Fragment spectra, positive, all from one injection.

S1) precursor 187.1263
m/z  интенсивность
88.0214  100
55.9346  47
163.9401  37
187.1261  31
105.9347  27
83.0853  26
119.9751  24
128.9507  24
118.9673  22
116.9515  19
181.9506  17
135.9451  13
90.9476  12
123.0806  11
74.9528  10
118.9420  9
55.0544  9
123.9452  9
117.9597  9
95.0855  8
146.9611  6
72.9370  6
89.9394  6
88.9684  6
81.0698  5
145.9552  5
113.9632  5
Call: Ion formula C9H19N2S+; adduct and structure open. This scan alone may not settle the call. Much of the strong signal is not assigned to this ion. Retention 5.6 min.

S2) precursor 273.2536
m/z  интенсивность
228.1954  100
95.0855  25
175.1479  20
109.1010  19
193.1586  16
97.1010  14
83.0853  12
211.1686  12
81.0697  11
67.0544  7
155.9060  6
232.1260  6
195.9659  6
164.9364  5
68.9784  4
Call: Ion formula probably C15H33N2O2+. This scan alone may not settle the call. Retention 5.9 min.
Peaks: m/z 228.1954 C13H26NO2+ (C2H7N lost); m/z 109.1010 C8H13+ (C7H20N2O2 lost); m/z 97.1010 C7H13+ (C8H20N2O2 lost); m/z 95.0855 C7H11+ (C8H22N2O2 lost); m/z 83.0853 C6H11+ (C9H22N2O2 lost); m/z 81.0697 C6H9+ (C9H24N2O2 lost); m/z 67.0544 C5H7+

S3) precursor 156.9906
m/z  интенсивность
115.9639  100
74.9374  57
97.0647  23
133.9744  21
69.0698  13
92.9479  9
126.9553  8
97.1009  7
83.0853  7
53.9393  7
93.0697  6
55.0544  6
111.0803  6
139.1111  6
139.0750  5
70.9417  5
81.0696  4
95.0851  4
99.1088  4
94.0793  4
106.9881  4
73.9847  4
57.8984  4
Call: Likely inorganic or metal-containing ion. Retention 5.5 min.

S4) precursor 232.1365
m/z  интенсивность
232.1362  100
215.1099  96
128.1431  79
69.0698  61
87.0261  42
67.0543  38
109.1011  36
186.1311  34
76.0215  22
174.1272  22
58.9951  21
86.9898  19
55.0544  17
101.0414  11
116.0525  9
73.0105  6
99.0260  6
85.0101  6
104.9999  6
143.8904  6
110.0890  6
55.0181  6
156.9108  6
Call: [M+H]+ of C11H21NO2S, probably 2-heptyl-1,3-thiazolidine-4-carboxylic acid, CCCCCCCC1NC(C(=O)O)CS1. Likely class: Carboxylic acids and derivatives. Retention 5.3 min.
Peaks: m/z 232.1362 precursor; m/z 215.1099 C11H19O2S+ (NH3 lost); m/z 186.1311 C10H20NS+ (CH2O2 lost); m/z 128.1431 C8H18N+ (C3H4O2S lost); m/z 116.0525 C5H10NS+ (C6H12O2 lost); m/z 109.1011 C8H13+ (C3H9NO2S lost); m/z 104.9999 C3H5O2S+ (C8H17N lost); m/z 101.0414 C5H9S+ (C6H13NO2 lost); m/z 99.0260 C5H7S+ (C6H15NO2 lost); m/z 87.0261 C4H7S+ (C7H15NO2 lost); m/z 86.9898 C3H3OS+ (C8H19NO lost); m/z 85.0101 C4H5S+ (C7H17NO2 lost); m/z 76.0215 C2H6NS+ (C9H16O2 lost); m/z 73.0105 C3H5S+ (C8H17NO2 lost); m/z 69.0698 C5H9+ (C6H13NO2S lost); m/z 67.0543 C5H7+ (C6H15NO2S lost); m/z 58.9951 C2H3S+ (C9H19NO2 lost); m/z 55.0544 C4H7+ (C7H15NO2S lost); m/z 55.0181 C3H3O+ (C8H19NOS lost)
Ranked candidates for C11H21NO2S [M+H]+: 2-heptyl-1,3-thiazolidine-4-carboxylic acid, CCCCCCCC1NC(C(=O)O)CS1: 70%; 2-heptan-3-yl-1,3-thiazolidine-4-carboxylic acid, CCCCC(CC)C1NC(C(=O)O)CS1: 3%; none of these: 27%

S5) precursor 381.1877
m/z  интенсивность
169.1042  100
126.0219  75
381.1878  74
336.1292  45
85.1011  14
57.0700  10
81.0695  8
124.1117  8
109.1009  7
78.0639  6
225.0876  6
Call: Ion formula probably C18H30NaO7+. Another ion of the same compound would help confirm this. Much of the strong signal is not assigned to this ion. Retention 5.4 min.

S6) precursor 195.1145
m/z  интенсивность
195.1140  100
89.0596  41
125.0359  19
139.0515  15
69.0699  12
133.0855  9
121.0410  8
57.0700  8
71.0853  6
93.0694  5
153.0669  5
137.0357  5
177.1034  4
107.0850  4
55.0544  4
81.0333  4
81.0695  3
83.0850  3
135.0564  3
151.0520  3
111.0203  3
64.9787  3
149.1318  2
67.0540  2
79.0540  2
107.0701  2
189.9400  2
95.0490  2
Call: Ion formula C8H20O3P+; adduct and structure open. Likely class: Organic phosphonic acids and derivatives. Retention 5.5 min.
Peaks: m/z 195.1140 precursor; m/z 153.0669 C5H14O3P+ (C3H6 lost); m/z 151.0520 C5H12O3P+ (C3H8 lost); m/z 139.0515 C4H12O3P+ (C4H8 lost); m/z 137.0357 C4H10O3P+ (C4H10 lost); m/z 125.0359 C3H10O3P+ (C5H10 lost); m/z 111.0203 C2H8O3P+ (C6H12 lost); m/z 107.0850 C8H11+ (H9O3P lost); m/z 93.0694 C7H9+ (CH11O3P lost); m/z 83.0850 C6H11+ (C2H9O3P lost); m/z 81.0695 C6H9+ (C2H11O3P lost); m/z 79.0540 C6H7+ (C2H13O3P lost); m/z 71.0853 C5H11+ (C3H9O3P lost); m/z 69.0699 C5H9+ (C3H11O3P lost); m/z 67.0540 C5H7+ (C3H13O3P lost); m/z 57.0700 C4H9+ (C4H11O3P lost); m/z 55.0544 C4H7+ (C4H13O3P lost)

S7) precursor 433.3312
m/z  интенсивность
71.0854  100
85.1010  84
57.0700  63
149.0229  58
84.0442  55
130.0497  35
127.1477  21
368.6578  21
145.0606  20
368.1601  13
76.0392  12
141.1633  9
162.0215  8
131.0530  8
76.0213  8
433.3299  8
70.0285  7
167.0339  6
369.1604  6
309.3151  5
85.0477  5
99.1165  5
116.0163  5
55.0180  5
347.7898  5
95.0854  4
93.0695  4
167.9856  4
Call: Likely formula C27H44O4 ([M+H]+, ion C27H45O4+). Likely class: Benzene and substituted derivatives. Retention 5.2 min.
Peaks: m/z 433.3299 precursor; m/z 309.3151 C21H41O+ (C6H4O3 lost); m/z 167.0339 C8H7O4+; m/z 149.0229 C8H5O3+; m/z 141.1633 C10H21+; m/z 127.1477 C9H19+; m/z 99.1165 C7H15+; m/z 95.0854 C7H11+; m/z 93.0695 C7H9+; m/z 85.1010 C6H13+; m/z 71.0854 C5H11+; m/z 57.0700 C4H9+; m/z 55.0180 C3H3O+
Ranked candidates for C27H44O4 [M+H]+: CC(C)CCCCCCCOC(=O)c1ccccc1C(=O)OCCCCCCC(C)C: 14%; 2-O-decyl 1-O-nonyl benzene-1,2-dicarboxylate, CCCCCCCCCCOC(=O)c1ccccc1C(=O)OCCCCCCCCC: 9%; none of these: 77%

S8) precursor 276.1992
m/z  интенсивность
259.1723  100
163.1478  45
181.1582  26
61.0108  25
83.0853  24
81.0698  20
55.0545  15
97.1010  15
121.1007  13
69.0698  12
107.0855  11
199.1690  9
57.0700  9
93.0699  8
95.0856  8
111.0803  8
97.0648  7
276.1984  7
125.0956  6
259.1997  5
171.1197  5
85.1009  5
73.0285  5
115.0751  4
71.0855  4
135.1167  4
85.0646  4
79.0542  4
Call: Ion formula probably C14H30NO2S+. This scan alone may not settle the call. Retention 5.8 min.
Peaks: m/z 276.1984 precursor; m/z 259.1723 C14H27O2S+ (NH3 lost); m/z 199.1690 C12H23O2+ (C2H7NS lost); m/z 181.1582 C12H21O+ (C2H9NOS lost); m/z 171.1197 C10H19S+ (C4H11NO2 lost); m/z 163.1478 C12H19+ (C2H11NO2S lost); m/z 135.1167 C10H15+ (C4H15NO2S lost); m/z 125.0956 C8H13O+ (C6H17NOS lost); m/z 121.1007 C9H13+ (C5H17NO2S lost); m/z 115.0751 C6H11O2+ (C8H19NS lost); m/z 111.0803 C7H11O+ (C7H19NOS lost); m/z 107.0855 C8H11+ (C6H19NO2S lost); m/z 97.1010 C7H13+ (C7H17NO2S lost); m/z 97.0648 C6H9O+ (C8H21NOS lost); m/z 95.0856 C7H11+ (C7H19NO2S lost); m/z 93.0699 C7H9+ (C7H21NO2S lost); m/z 85.1009 C6H13+ (C8H17NO2S lost); m/z 83.0853 C6H11+ (C8H19NO2S lost); m/z 81.0698 C6H9+ (C8H21NO2S lost); m/z 73.0285 C3H5O2+; m/z 71.0855 C5H11+; m/z 69.0698 C5H9+; m/z 61.0108 C2H5S+; m/z 57.0700 C4H9+; m/z 55.0545 C4H7+
Ranked candidates for C14H26O2S [M+NH4]+: CCCCCCCCCC1CC(=O)OCCS1 (in silico): 10%; none of these: 90%

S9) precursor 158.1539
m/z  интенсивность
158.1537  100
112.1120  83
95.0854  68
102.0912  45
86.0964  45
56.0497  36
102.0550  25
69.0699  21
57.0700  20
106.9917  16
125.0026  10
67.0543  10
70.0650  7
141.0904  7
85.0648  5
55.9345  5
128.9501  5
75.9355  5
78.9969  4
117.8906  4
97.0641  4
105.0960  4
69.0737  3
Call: Likely formula C9H19NO ([M+H]+, ion C9H20NO+). Retention 5.4 min.
Peaks: m/z 158.1537 precursor; m/z 112.1120 C7H14N+ (C2H6O lost); m/z 102.0912 C5H12NO+ (C4H8 lost); m/z 95.0854 C7H11+ (C2H9NO lost); m/z 86.0964 C5H12N+ (C4H8O lost); m/z 85.0648 C5H9O+ (C4H11N lost); m/z 70.0650 C4H8N+ (C5H12O lost); m/z 69.0699 C5H9+ (C4H11NO lost); m/z 67.0543 C5H7+ (C4H13NO lost); m/z 57.0700 C4H9+ (C5H11NO lost); m/z 56.0497 C3H6N+ (C6H14O lost)
Ranked candidates for C9H19NO [M+H]+: N,N-dibutylformamide, CCCCN(C=O)CCCC: 11%; none of these: 89%

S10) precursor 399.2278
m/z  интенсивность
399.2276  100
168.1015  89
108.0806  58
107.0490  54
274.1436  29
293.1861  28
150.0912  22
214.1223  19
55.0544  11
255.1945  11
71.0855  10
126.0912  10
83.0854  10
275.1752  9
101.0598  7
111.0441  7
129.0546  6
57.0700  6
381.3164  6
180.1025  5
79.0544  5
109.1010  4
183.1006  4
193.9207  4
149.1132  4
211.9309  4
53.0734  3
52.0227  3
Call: Likely formula C23H30N2O4 ([M+H]+, ion C23H31N2O4+). Retention 5.6 min.
Peaks: m/z 399.2276 precursor; m/z 293.1861 C16H25N2O3+ (C7H6O lost); m/z 275.1752 C16H23N2O2+ (C7H8O2 lost); m/z 274.1436 C16H20NO3+ (C7H11NO lost); m/z 255.1945 C15H27O3+ (C8H4N2O lost); m/z 214.1223 C14H16NO+ (C9H15NO3 lost); m/z 183.1006 C10H15O3+; m/z 180.1025 C10H14NO2+; m/z 168.1015 C9H14NO2+; m/z 150.0912 C9H12NO+; m/z 129.0546 C6H9O3+; m/z 126.0912 C7H12NO+; m/z 111.0441 C6H7O2+; m/z 109.1010 C8H13+; m/z 108.0806 C7H10N+; m/z 107.0490 C7H7O+; m/z 101.0598 C5H9O2+; m/z 83.0854 C6H11+; m/z 79.0544 C6H7+; m/z 71.0855 C5H11+; m/z 57.0700 C4H9+; m/z 55.0544 C4H7+

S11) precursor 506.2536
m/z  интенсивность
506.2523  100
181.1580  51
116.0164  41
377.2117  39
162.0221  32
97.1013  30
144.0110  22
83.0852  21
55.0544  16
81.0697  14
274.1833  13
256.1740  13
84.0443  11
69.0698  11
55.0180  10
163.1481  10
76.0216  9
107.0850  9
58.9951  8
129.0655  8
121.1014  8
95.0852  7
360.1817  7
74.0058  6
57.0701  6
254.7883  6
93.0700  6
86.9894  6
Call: Likely formula C22H39N3O8S ([M+H]+, ion C22H40N3O8S+). Likely class: Carboxylic acids and derivatives. Retention 5.6 min.
Peaks: m/z 506.2523 precursor; m/z 377.2117 C20H31N3O2S+•; m/z 274.1833 C14H28NO2S+; m/z 181.1580 C12H21O+; m/z 163.1481 C12H19+; m/z 162.0221 C5H8NO3S+; m/z 144.0110 C5H6NO2S+; m/z 129.0655 C5H9N2O2+; m/z 121.1014 C9H13+; m/z 116.0164 C4H6NOS+; m/z 107.0850 C8H11+; m/z 97.1013 C7H13+; m/z 95.0852 C7H11+; m/z 93.0700 C7H9+; m/z 86.9894 C3H3OS+; m/z 84.0443 C4H6NO+; m/z 83.0852 C6H11+; m/z 81.0697 C6H9+; m/z 76.0216 C2H6NS+; m/z 74.0058 C2H4NS+; m/z 69.0698 C5H9+; m/z 58.9951 C2H3S+; m/z 57.0701 C4H9+; m/z 55.0544 C4H7+; m/z 55.0180 C3H3O+

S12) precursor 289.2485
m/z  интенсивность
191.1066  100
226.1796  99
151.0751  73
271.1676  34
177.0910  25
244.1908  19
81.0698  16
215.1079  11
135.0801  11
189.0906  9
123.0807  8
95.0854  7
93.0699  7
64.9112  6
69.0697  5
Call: Ion formula C15H33N2O3+; adduct and structure open. This scan alone may not settle the call. Retention 5.4 min.
Peaks: m/z 244.1908 C13H26NO3+ (C2H7N lost); m/z 226.1796 C13H24NO2+ (C2H9NO lost); m/z 151.0751 C9H11O2+ (C6H22N2O lost); m/z 135.0801 C9H11O+ (C6H22N2O2 lost); m/z 123.0807 C8H11O+ (C7H22N2O2 lost); m/z 95.0854 C7H11+ (C8H22N2O3 lost); m/z 93.0699 C7H9+ (C8H24N2O3 lost); m/z 81.0698 C6H9+; m/z 69.0697 C5H9+

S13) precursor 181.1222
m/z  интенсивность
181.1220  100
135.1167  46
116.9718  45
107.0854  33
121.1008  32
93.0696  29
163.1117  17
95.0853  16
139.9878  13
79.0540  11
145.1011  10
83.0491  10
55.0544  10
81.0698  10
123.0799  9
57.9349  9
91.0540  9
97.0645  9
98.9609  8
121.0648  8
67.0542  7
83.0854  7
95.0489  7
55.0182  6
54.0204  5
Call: [M+H]+ of C11H16O2, probably Dihydroactinidiolide, CC1(C)CCCC2(C)OC(=O)C=C12. Retention 5.8 min.
Peaks: m/z 181.1220 precursor; m/z 163.1117 C11H15O+ (H2O lost); m/z 145.1011 C11H13+ (2 H2O lost); m/z 135.1167 C10H15+ (CH2O2 lost); m/z 123.0799 C8H11O+ (C3H6O lost); m/z 121.1008 C9H13+ (C2H4O2 lost); m/z 121.0648 C8H9O+ (C3H8O lost); m/z 107.0854 C8H11+ (C3H6O2 lost); m/z 97.0645 C6H9O+ (C5H8O lost); m/z 95.0853 C7H11+ (C4H6O2 lost); m/z 95.0489 C6H7O+ (C5H10O lost); m/z 93.0696 C7H9+ (C4H8O2 lost); m/z 91.0540 C7H7+ (C4H10O2 lost); m/z 83.0854 C6H11+ (C5H6O2 lost); m/z 83.0491 C5H7O+ (C6H10O lost); m/z 81.0698 C6H9+ (C5H8O2 lost); m/z 79.0540 C6H7+ (C5H10O2 lost); m/z 67.0542 C5H7+ (C6H10O2 lost); m/z 55.0544 C4H7+ (C7H10O2 lost); m/z 55.0182 C3H3O+ (C8H14O lost)
Ranked candidates for C11H16O2 [M+H]+: Dihydroactinidiolide, CC1(C)CCCC2(C)OC(=O)C=C12: 86%; none of these: 14%

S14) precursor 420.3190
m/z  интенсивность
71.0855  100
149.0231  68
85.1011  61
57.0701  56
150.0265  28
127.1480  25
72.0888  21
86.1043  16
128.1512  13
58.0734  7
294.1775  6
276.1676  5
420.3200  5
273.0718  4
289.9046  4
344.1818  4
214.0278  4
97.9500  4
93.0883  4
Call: Fragments with one fitting formula: 127.1480 C9H19+, 85.1011 C6H13+, 71.0855 C5H11+, 57.0701 C4H9+. Retention 5.4 min.

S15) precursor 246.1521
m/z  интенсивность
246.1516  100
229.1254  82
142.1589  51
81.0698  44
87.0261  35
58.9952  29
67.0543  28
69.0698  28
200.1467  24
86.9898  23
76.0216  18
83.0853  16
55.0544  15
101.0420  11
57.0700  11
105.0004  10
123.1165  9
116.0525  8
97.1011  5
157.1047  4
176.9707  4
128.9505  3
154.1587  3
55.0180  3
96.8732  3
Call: [M+H]+ of C12H23NO2S, probably 2-octyl-1,3-thiazolidine-4-carboxylic acid, CCCCCCCCC1NC(C(=O)O)CS1. Likely class: Carboxylic acids and derivatives. Retention 5.7 min.
Peaks: m/z 246.1516 precursor; m/z 229.1254 C12H21O2S+ (NH3 lost); m/z 200.1467 C11H22NS+ (CH2O2 lost); m/z 157.1047 C9H17S+ (C3H7NO2 lost); m/z 142.1589 C9H20N+ (C3H4O2S lost); m/z 123.1165 C9H15+ (C3H9NO2S lost); m/z 116.0525 C5H10NS+ (C7H14O2 lost); m/z 105.0004 C3H5O2S+ (C9H19N lost); m/z 101.0420 C5H9S+ (C7H15NO2 lost); m/z 97.1011 C7H13+ (C5H11NO2S lost); m/z 87.0261 C4H7S+ (C8H17NO2 lost); m/z 86.9898 C3H3OS+ (C9H21NO lost); m/z 83.0853 C6H11+ (C6H13NO2S lost); m/z 81.0698 C6H9+ (C6H15NO2S lost); m/z 76.0216 C2H6NS+ (C10H18O2 lost); m/z 69.0698 C5H9+ (C7H15NO2S lost); m/z 67.0543 C5H7+ (C7H17NO2S lost); m/z 58.9952 C2H3S+ (C10H21NO2 lost); m/z 57.0700 C4H9+ (piece *CCCC); m/z 55.0544 C4H7+ (C8H17NO2S lost)
Ranked candidates for C12H23NO2S [M+H]+: 2-octyl-1,3-thiazolidine-4-carboxylic acid, CCCCCCCCC1NC(C(=O)O)CS1: 70%; none of these: 30%

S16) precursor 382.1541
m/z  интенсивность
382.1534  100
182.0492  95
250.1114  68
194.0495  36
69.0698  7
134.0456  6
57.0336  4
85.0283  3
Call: [M+H]+ of C16H23N5O4S, probably CSc1nc(NCC=C(C)C)c2ncn(C3OC(CO)C(O)C3O)c2n1. Likely class: Purine nucleosides. Retention 5.4 min.
Peaks: m/z 382.1534 precursor; m/z 250.1114 C11H16N5S+ (piece *n1cnc2c(NCC=C(C)C)nc(SC)nc21); m/z 194.0495 C7H8N5S+ (C9H16O4 lost); m/z 182.0492 C6H8N5S+; m/z 134.0456 C5H4N5+; m/z 69.0698 C5H9+ (piece *CC=C(C)C)
Ranked candidates for C16H23N5O4S [M+H]+: CSc1nc(NCC=C(C)C)c2ncn(C3OC(CO)C(O)C3O)c2n1: 78%; none of these: 22%

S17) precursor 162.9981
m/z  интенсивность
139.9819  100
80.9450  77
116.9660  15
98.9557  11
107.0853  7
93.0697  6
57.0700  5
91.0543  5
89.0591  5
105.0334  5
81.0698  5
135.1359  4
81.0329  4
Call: Likely inorganic or metal-containing ion. Retention 5.3 min.

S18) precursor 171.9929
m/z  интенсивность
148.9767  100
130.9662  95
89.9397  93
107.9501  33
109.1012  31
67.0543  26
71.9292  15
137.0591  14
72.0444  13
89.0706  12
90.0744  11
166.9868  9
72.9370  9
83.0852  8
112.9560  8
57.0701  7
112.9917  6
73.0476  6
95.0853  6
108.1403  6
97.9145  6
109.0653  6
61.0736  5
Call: Reads as iron adduct ion (FeC4H8N2O2+). Retention 5.4 min.

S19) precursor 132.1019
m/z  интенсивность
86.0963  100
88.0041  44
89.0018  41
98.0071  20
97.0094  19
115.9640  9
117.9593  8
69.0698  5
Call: Likely formula C6H13NO2 ([M+H]+, ion C6H14NO2+). Much of the strong signal is not assigned to this ion. Retention 5.4 min.

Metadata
Source: Mus musculus
Mass spectrometer: Q Exactive
Study: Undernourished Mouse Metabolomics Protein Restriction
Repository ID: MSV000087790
